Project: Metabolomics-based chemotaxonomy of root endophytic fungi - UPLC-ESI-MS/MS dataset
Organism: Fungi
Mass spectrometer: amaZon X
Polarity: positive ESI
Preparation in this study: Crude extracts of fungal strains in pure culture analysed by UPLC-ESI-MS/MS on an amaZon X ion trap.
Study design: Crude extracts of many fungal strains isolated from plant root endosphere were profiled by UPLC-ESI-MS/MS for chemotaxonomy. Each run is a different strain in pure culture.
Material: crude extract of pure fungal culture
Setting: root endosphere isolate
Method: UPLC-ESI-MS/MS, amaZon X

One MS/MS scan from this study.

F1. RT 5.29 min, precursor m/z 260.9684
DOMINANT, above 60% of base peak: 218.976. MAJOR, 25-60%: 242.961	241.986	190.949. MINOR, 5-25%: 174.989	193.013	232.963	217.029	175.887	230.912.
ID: Likely inorganic or metal-containing ion.
